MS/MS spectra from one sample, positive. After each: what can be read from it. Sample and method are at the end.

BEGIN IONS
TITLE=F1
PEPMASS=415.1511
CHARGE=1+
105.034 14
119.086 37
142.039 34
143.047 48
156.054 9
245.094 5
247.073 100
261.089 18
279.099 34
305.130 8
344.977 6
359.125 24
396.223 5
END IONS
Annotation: Formula candidates: C19H28O8P+ (score 0.58, explains 84%); C24H24NaO5+ (score 0.17, explains 86%). The first would be C19H27O8P as [M+H]+. Assuming C19H28O8P+: assigned ions: 359.125 C16H24O7P+, 305.130 C17H22O3P+, 279.099 C11H20O6P+, 261.089 C11H18O5P+, 247.073 C10H16O5P+, 245.094 C11H18O4P+, 143.047 C3H12O4P+, 119.086 C9H11+, 105.034 C7H5O+. Retention time: 12.2 min.

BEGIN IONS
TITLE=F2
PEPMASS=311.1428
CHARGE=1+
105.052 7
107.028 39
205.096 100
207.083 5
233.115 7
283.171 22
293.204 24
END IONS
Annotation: Formula candidates: C15H23N2O3S+ (score 0.09, explains 44%). Retention time: 11.7 min.

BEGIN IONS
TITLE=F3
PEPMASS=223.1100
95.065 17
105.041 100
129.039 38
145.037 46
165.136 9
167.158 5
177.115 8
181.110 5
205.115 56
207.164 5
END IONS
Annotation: Best ion formula, uncertain: C16H15O+. A better scan would help confirm this. Much of the strong signal is not assigned to this ion. Retention time: 11.9 min.

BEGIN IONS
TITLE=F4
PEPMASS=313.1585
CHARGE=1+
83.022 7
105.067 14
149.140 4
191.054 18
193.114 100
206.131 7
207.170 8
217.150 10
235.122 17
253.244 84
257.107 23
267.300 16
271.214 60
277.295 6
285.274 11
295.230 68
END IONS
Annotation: Ion formula C23H21O+; adduct and structure open. A better scan would help confirm this. Much of the strong signal is not assigned to this ion. Retention time: 11.9 min.

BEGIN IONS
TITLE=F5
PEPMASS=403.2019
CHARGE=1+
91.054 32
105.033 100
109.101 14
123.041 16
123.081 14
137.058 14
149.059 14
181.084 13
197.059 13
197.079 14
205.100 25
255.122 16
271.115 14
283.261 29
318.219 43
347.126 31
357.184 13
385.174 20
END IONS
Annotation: Small ions: 123.081 C8H11O+, 109.101 C8H13+, 91.054 C7H7+. Possible markers: 91.054 (benzyl or tropylium). Retention time: 11.8 min.

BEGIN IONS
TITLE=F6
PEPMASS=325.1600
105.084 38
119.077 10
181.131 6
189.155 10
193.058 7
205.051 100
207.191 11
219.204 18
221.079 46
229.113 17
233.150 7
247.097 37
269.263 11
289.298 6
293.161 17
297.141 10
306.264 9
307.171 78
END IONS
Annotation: Ion formula C24H21O+; adduct and structure open. A better scan would help confirm this. Much of the strong signal is not assigned to this ion. Retention time: 11.7 min.

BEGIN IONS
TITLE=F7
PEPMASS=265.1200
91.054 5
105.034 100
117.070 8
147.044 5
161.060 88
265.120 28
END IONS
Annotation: Best ion formula, uncertain: C18H17O2+. Retention time: 11.8 min.
Fragment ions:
m/z 91.054 C7H7+
m/z 105.034 C7H5O+
m/z 117.070 C9H9+
m/z 147.044 C9H7O2+
m/z 161.060 C10H9O2+
m/z 265.120 precursor

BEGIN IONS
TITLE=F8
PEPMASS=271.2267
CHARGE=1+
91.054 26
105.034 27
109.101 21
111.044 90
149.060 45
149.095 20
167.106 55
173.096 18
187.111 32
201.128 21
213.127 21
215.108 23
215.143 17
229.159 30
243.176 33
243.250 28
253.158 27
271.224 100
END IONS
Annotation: Best ion formula, uncertain: C16H31O3+. Retention time: 11.9 min.

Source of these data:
Source: Homo sapiens
MS platform: LTQ Orbitrap Velos
Extract: MPLEx chloroform/methanol, lipid phase
Time: 12 h
Method: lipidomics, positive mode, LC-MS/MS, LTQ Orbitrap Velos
Treatment: icMERS-CoV infection
Material: primary human airway epithelial cells
Title: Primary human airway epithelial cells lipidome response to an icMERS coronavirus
